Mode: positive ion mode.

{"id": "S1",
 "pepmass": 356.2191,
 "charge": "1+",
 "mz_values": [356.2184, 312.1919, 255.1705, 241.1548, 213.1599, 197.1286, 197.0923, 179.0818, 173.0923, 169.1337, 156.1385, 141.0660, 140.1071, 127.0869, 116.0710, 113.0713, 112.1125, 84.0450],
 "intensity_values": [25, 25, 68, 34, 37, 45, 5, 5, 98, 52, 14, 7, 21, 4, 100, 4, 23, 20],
 "label": ["C17H30N3O5+ precursor", "C15H26N3O4+ (C2H4O lost)", "C13H23N2O3+", "C12H21N2O3+", "C11H21N2O2+", "C10H17N2O2+", "C9H13N2O3+", "C9H11N2O2+", "C7H13N2O3+", "C9H17N2O+", "C9H18NO+", "C6H9N2O2+", "C8H14NO+", "C6H11N2O+", "C5H10NO2+", "C5H9N2O+", "C7H14N+", "C4H6NO+"]}
-> Best ion formula, uncertain: C17H30N3O5+. Retention time: 217 s.

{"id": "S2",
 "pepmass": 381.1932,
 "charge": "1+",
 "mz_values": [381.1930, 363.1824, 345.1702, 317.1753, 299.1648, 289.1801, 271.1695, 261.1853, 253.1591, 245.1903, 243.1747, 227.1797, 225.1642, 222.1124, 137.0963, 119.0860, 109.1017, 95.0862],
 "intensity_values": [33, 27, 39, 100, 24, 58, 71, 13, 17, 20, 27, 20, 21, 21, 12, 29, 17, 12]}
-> Ranked ion formulas (unconfirmed): C21H25N4O3+ (100% of fragment height). Mass differences fit H2O to 363.1824. Fragments with one fitting formula: 119.0860 C9H11+, 109.1017 C8H13+, 95.0862 C7H11+. Retention time: 217 s.

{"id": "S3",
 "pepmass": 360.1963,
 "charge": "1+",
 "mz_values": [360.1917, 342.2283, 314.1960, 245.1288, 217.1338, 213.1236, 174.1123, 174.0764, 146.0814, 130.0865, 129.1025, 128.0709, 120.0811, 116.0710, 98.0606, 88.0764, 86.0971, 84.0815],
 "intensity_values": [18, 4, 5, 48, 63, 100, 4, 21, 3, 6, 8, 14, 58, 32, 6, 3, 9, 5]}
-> Ranked ion formulas (unconfirmed): C16H30N3O4S+ (94% of fragment height). Fragments with one fitting formula: 129.1025 C6H13N2O+, 128.0709 C6H10NO2+, 120.0811 C8H10N+, 116.0710 C5H10NO2+, 98.0606 C5H8NO+, 86.0971 C5H12N+, 84.0815 C5H10N+. Possible markers: 120.0811 (phenylalanine immonium). Retention time: 220 s.

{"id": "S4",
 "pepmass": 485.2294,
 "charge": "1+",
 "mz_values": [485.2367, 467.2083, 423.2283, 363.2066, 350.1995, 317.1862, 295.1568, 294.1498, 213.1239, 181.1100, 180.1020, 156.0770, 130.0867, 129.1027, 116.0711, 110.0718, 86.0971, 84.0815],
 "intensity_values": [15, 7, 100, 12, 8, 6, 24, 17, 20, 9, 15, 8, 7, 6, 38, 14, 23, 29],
 "label": ["", "", "C25H31N2O4+ (CH2O3 lost)", "C23H27N2O2+", "", "C18H25N2O3+", "C19H21NO2+•", "C19H20NO2+", "C10H17N2O3+", "", "C10H14NO2+", "", "C6H12NO2+", "C6H13N2O+", "C5H10NO2+", "", "C5H12N+", "C5H10N+"]}
-> Best ion formula, uncertain: C26H33N2O7+. Retention time: 220 s.

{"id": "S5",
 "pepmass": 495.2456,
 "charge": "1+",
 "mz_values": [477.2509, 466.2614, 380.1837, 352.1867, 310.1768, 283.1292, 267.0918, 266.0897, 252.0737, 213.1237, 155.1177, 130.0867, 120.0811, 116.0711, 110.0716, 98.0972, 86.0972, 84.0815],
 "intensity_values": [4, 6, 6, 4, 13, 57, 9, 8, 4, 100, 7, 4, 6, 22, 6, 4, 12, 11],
 "label": ["", "", "C18H26N3O6+", "", "C15H24N3O4+", "C13H19N2O5+", "C19H11N2+", "", "", "C10H17N2O3+", "C8H15N2O+", "C6H12NO2+", "C8H10N+", "C5H10NO2+", "C5H8N3+", "C6H12N+", "C5H12N+", "C5H10N+"]}
-> Best ion formula, uncertain: C23H35N4O8+. Retention time: 221 s.

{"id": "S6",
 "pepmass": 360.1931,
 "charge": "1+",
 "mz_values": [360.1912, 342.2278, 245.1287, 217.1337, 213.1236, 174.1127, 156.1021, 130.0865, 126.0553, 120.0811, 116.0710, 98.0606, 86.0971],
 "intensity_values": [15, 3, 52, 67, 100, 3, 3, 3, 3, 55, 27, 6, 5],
 "label": ["C19H26N3O4+ precursor", "", "C14H17N2O2+", "C13H17N2O+", "C10H17N2O3+", "", "", "", "", "C8H10N+", "C5H10NO2+", "C5H8NO+", "C5H12N+"]}
-> [M+H]+ of C19H25N3O4; probably Phe-Pro-Pro, NC(Cc1ccccc1)C(=O)N1CCCC1C(=O)N1CCCC1C(=O)O or a near isomer. Retention time: 221 s.
Possible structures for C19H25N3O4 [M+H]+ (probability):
- 0.74 Phe-Pro-Pro, NC(Cc1ccccc1)C(=O)N1CCCC1C(=O)N1CCCC1C(=O)O
- 0.26 something else

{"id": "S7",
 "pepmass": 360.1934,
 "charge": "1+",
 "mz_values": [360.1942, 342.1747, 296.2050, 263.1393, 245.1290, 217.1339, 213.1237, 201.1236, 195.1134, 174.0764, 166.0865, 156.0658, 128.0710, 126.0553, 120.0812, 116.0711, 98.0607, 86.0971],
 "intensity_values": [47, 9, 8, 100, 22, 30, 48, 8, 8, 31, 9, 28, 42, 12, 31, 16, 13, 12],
 "label": ["C19H26N3O4+ precursor", "", "", "C14H19N2O3+ (C5H7NO lost)", "C14H17N2O2+", "C13H17N2O+", "C10H17N2O3+", "C9H17N2O3+", "C10H15N2O2+", "C7H12NO4+", "C9H12NO2+", "C7H10NO3+", "C6H10NO2+", "C6H8NO2+", "C8H10N+", "C5H10NO2+", "C5H8NO+", "C5H12N+"]}
-> [M+H]+ of C19H25N3O4; probably Pro-Pro-Phe, O=C(O)C(Cc1ccccc1)NC(=O)C1CCCN1C(=O)C1CCCN1 or a near isomer. Retention time: 227 s.
Possible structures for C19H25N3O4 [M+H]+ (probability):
- 0.74 Pro-Pro-Phe, O=C(O)C(Cc1ccccc1)NC(=O)C1CCCN1C(=O)C1CCCN1
- 0.26 something else

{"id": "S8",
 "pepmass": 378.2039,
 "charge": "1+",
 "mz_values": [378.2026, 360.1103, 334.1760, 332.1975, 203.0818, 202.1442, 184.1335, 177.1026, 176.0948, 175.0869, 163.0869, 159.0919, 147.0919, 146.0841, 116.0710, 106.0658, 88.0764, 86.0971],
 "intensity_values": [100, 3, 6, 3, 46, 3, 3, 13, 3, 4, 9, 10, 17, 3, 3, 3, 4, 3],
 "label": ["C19H28N3O5+ precursor", "", "C17H24N3O4+ (C2H4O lost)", "C18H26N3O3+ (CH2O2 lost)", "C11H11N2O2+", "C10H20NO3+", "C10H18NO2+", "C10H13N2O+", "", "C10H11N2O+", "C9H11N2O+", "C10H11N2+", "C9H11N2+", "", "C5H10NO2+", "C7H8N+", "C4H10NO+", "C5H12N+"]}
-> Best ion formula, uncertain: C19H28N3O5+. The call may need more than this one scan. Retention time: 230 s.
Possible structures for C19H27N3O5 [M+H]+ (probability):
- 0.33 Tyr-Pro-Val, CC(C)C(NC(=O)C1CCCN1C(=O)C(N)Cc1ccc(O)cc1)C(=O)O
- 0.67 something else

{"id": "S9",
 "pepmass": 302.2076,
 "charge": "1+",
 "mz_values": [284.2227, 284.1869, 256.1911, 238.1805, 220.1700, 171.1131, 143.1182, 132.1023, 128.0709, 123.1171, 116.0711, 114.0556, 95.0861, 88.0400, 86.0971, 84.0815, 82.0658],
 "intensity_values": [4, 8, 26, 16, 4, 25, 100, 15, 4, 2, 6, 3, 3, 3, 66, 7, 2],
 "label": ["", "", "", "", "", "C8H15N2O2+", "C7H15N2O+", "C6H14NO2+", "", "", "C5H10NO2+", "", "", "", "C5H12N+", "C5H10N+", ""]}
-> Best ion formula, uncertain: C14H28N3O4+. Retention time: 231 s.

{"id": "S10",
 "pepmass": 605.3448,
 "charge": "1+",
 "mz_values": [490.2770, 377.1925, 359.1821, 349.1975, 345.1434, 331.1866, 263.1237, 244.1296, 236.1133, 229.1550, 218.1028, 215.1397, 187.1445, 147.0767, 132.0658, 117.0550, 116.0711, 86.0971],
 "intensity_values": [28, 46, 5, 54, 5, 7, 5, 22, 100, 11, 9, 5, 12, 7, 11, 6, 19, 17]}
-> Fragments with one fitting formula: 147.0767 C5H11N2O3+, 132.0658 C5H10NO3+, 117.0550 C5H9O3+, 116.0711 C5H10NO2+, 86.0971 C5H12N+. Possible markers: 86.0971 (leucine or isoleucine immonium). Retention time: 236 s.

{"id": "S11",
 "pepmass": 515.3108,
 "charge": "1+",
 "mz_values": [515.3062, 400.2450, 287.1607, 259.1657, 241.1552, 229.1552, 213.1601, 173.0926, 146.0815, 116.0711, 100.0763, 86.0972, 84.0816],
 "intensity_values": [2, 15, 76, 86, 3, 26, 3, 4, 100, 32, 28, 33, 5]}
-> Ranked ion formulas (unconfirmed): C29H43N2O6+ (91% of fragment height). Fragments with one fitting formula: 146.0815 C6H12NO3+, 116.0711 C5H10NO2+, 100.0763 C5H10NO+, 86.0972 C5H12N+, 84.0816 C5H10N+. Possible markers: 86.0972 (leucine or isoleucine immonium). Retention time: 245 s.

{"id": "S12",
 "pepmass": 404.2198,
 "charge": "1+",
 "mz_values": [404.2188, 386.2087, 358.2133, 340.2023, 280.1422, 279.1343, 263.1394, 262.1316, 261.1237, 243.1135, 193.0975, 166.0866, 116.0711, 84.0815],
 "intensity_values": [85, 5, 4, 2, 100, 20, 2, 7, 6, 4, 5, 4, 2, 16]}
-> Ranked ion formulas (unconfirmed): C21H30N3O5+ (100% of fragment height). Fragments with one fitting formula: 84.0815 C5H10N+. Possible markers: 84.0815 (lysine or pipecolate immonium). Retention time: 252 s.

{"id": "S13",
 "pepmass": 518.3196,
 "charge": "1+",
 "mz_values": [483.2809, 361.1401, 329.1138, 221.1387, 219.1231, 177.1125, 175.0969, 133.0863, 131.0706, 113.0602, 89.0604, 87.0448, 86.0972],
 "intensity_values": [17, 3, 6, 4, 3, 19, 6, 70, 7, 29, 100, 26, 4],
 "label": ["C22H43O11+ (H2O + NH3 lost)", "", "", "", "", "C8H17O4+", "C8H15O4+", "C6H13O3+", "C6H11O3+", "C6H9O2+", "C4H9O2+", "C4H7O2+", ""]}
-> Ion C22H48NO12+, likely [M+NH4]+ of C22H44O12; structure open. Retention time: 253 s.
Possible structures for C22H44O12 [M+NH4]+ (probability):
- 0.18 COC(=O)CCOCCOCCOCCOCCOCCOCCOCCOCCOCCO
- 0.04 O=CCOCCOCCOCCOCCOCCOCCOCCOCCOCCOCCO (in silico)
- 0.78 something else

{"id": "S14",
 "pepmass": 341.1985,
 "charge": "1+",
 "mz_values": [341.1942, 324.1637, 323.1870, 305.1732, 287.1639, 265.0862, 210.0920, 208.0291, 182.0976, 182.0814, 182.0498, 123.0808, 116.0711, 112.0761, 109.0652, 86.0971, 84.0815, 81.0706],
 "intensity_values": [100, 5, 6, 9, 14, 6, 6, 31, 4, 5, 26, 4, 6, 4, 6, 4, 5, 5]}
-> Likely metal adduct ion. Retention time: 255 s.

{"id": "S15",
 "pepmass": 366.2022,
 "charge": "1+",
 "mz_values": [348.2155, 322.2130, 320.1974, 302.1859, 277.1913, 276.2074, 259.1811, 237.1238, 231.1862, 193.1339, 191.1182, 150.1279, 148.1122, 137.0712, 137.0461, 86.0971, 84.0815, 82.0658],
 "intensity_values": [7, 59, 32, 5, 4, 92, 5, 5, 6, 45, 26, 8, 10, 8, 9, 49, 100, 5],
 "label": ["", "C17H28N3O3+ (CO2 lost)", "C17H26N3O3+ (CH2O2 lost)", "C17H24N3O2+ (CH2O2 + H2O lost)", "C16H25N2O2+ (C2H3NO3 lost)", "C16H26N3O+ (C2H2O4 lost)", "C16H23N2O+", "C12H17N2O3+", "C15H23N2+", "C11H17N2O+", "C11H15N2O+", "C10H16N+", "C10H14N+", "C7H9N2O+", "", "C5H12N+", "C5H10N+", "C5H8N+"]}
-> Ion C18H28N3O5+, likely [M+H]+ of C18H27N3O5; structure open. A better scan would help confirm this. Retention time: 257 s.

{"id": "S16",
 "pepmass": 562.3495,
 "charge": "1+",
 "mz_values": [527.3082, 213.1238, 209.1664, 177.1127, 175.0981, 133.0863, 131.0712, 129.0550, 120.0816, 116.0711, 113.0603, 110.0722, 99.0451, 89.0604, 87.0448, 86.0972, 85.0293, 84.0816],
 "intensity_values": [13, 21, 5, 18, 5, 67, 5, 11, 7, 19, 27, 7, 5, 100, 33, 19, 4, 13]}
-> Ranked ion formulas (unconfirmed): C30H48N3O7+ (92% of fragment height). Fragments with one fitting formula: 133.0863 C6H13O3+, 131.0712 C6H11O3+, 129.0550 C6H9O3+, 120.0816 C8H10N+, 116.0711 C5H10NO2+, 113.0603 C6H9O2+, 89.0604 C4H9O2+, 87.0448 C4H7O2+, 86.0972 C5H12N+, 84.0816 C5H10N+. Possible markers: 133.0863 (polyethylene glycol unit), 89.0604 (polyethylene glycol unit), 86.0972 (leucine or isoleucine immonium). Retention time: 263 s.

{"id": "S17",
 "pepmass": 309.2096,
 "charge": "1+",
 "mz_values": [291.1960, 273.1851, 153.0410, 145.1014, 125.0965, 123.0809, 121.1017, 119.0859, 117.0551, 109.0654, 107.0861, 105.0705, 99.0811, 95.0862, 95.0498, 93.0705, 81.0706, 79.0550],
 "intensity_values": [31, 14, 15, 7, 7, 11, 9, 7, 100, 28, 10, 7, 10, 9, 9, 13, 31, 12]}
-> Fragments with one fitting formula: 145.1014 C11H13+, 121.1017 C9H13+, 119.0859 C9H11+, 109.0654 C7H9O+, 107.0861 C8H11+, 105.0705 C8H9+, 99.0811 C6H11O+, 95.0862 C7H11+, 95.0498 C6H7O+, 93.0705 C7H9+, 81.0706 C6H9+, 79.0550 C6H7+. Retention time: 263 s.

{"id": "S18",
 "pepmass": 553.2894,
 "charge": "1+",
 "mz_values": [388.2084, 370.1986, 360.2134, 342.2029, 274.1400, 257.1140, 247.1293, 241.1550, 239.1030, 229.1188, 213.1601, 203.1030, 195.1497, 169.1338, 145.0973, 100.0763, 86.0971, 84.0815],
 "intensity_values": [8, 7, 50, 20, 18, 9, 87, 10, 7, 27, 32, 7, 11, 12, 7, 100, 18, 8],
 "label": ["C17H30N3O7+", "C17H28N3O6+", "C16H30N3O6+", "C16H28N3O5+", "C11H20N3O5+", "C11H17N2O5+", "C10H19N2O5+", "C12H21N2O3+", "C11H15N2O4+", "C10H17N2O4+", "C11H21N2O2+", "C8H15N2O4+", "C11H19N2O+", "C9H17N2O+", "C6H13N2O2+", "C5H10NO+", "C5H12N+", "C5H10N+"]}
-> Best ion formula, uncertain: C26H41N4O9+. Retention time: 264 s.

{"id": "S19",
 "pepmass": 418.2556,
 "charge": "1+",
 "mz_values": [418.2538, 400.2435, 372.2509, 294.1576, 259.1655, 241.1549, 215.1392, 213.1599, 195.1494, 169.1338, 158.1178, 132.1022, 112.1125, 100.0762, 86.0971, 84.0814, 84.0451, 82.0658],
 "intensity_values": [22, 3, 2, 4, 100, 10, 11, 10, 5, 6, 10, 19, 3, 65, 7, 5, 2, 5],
 "label": ["C19H36N3O7+ precursor", "", "", "", "C12H23N2O4+", "C12H21N2O3+", "C10H19N2O3+", "C11H21N2O2+", "C11H19N2O+", "C9H17N2O+", "C8H16NO2+", "C6H14NO2+", "", "C5H10NO+", "C5H12N+", "C5H10N+", "", "C5H8N+"]}
-> Best ion formula, uncertain: C19H36N3O7+. Retention time: 274 s.

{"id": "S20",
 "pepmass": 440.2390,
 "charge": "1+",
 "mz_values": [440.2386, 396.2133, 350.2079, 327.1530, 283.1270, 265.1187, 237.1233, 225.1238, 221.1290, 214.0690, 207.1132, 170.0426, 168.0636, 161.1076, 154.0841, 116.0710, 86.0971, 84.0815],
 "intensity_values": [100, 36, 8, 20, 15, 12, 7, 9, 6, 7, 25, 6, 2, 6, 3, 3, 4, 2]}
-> Fragments with one fitting formula: 161.1076 C10H13N2+, 116.0710 C5H10NO2+, 86.0971 C5H12N+, 84.0815 C5H10N+. Retention time: 274 s.

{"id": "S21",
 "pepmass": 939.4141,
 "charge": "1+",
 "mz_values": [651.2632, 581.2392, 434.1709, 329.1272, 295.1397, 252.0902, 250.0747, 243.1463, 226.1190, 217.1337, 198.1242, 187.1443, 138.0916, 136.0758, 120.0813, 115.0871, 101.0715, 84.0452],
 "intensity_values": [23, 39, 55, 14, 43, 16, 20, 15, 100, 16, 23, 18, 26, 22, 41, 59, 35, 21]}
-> Fragments with one fitting formula: 120.0813 C8H10N+, 115.0871 C5H11N2O+, 101.0715 C4H9N2O+, 84.0452 C4H6NO+. Possible markers: 120.0813 (phenylalanine immonium), 84.0452 (glutamate or glutamine fragment). Retention time: 278 s.

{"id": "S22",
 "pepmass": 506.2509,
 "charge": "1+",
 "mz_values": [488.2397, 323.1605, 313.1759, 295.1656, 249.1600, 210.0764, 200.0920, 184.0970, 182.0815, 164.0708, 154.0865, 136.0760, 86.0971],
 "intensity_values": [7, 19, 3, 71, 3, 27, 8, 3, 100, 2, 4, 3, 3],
 "label": ["C25H34N3O7+ (H2O lost)", "C16H23N2O5+", "", "C15H23N2O4+", "", "C10H12NO4+", "C9H14NO4+", "", "C9H12NO3+", "", "C8H12NO2+", "", ""]}
-> Ion C25H36N3O8+, likely [M+H]+ of C25H35N3O8; structure open. Retention time: 282 s.

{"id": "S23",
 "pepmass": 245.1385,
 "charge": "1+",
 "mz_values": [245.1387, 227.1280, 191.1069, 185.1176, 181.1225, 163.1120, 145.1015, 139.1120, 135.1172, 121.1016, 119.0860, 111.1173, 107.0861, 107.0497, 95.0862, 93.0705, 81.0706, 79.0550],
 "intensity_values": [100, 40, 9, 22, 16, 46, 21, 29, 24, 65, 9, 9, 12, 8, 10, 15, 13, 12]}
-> Mass differences fit H2O to 227.1280, 3 H2O to 191.1069, C2H4O2 to 185.1176, CH2O2 + H2O to 181.1225. Fragments with one fitting formula: 135.1172 C10H15+, 121.1016 C9H13+, 111.1173 C8H15+, 107.0861 C8H11+, 95.0862 C7H11+, 93.0705 C7H9+, 81.0706 C6H9+, 79.0550 C6H7+. Retention time: 283 s.

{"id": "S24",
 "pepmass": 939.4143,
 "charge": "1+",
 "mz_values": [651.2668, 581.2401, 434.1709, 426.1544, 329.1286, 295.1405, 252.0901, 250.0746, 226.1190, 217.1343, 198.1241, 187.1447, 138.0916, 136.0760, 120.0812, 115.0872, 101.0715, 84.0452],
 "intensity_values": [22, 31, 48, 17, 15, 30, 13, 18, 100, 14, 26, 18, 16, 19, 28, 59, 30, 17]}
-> Fragments with one fitting formula: 138.0916 C8H12NO+, 120.0812 C8H10N+, 115.0872 C5H11N2O+, 101.0715 C4H9N2O+, 84.0452 C4H6NO+. Possible markers: 120.0812 (phenylalanine immonium), 84.0452 (glutamate or glutamine fragment). Retention time: 284 s.

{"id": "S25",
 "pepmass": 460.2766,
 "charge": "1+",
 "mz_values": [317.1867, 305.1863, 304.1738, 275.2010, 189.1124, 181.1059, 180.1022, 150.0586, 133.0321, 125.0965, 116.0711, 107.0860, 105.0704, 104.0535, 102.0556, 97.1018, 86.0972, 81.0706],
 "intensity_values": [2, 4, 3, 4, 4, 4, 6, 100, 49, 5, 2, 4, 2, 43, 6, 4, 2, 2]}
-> Best ion formula, uncertain: C20H38N5O7+. The call may need more than this one scan. Some main peaks are unassigned, so the spectrum may be mixed. Retention time: 286 s.

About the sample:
Species: Mus musculus
Instrument: Q Exactive
Study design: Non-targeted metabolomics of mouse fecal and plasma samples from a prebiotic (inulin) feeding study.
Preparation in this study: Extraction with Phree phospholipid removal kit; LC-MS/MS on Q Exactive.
Material: feces
Treatment: inulin prebiotic
Extract: Phree phospholipid removal kit
Study: Plasma and Fecal Samples
